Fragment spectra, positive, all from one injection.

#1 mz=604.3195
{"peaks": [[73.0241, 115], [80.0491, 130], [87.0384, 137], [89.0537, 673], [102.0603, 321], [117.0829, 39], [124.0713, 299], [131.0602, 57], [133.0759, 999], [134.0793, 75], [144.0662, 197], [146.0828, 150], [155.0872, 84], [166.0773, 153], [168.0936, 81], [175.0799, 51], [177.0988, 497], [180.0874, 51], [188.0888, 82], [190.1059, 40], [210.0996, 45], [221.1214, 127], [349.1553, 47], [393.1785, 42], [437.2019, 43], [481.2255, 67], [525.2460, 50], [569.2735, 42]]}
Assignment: Low-mass fragments fit 144.0662 C6H10NO3+, 133.0759 C8H9N2+, 131.0602 C8H7N2+, 80.0491 C5H6N+. Observed at 5.2 min.

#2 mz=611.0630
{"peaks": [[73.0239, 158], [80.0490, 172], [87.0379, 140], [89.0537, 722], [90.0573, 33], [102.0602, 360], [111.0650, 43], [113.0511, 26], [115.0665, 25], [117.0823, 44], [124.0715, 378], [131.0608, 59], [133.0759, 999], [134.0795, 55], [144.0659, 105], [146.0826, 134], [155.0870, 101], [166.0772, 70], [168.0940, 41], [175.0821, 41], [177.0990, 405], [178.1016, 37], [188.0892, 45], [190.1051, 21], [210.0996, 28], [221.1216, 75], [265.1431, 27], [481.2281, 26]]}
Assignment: Low-mass fragments fit 155.0870 C12H11+, 144.0659 C6H10NO3+, 133.0759 C8H9N2+. Observed at 5.2 min.

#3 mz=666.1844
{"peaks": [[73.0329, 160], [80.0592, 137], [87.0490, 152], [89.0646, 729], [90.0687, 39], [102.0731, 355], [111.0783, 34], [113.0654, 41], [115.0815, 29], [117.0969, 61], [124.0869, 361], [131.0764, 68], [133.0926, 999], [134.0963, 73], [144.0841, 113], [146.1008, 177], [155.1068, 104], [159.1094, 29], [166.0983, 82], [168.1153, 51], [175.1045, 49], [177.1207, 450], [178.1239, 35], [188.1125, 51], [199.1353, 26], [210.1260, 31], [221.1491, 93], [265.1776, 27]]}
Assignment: Not annotated. Observed at 5.3 min.

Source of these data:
Source: Homo sapiens
MS platform: maXis
Extract: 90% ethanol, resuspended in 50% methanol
Material: feces (swab extract)
Method: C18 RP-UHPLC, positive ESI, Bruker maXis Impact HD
Project: feeding study
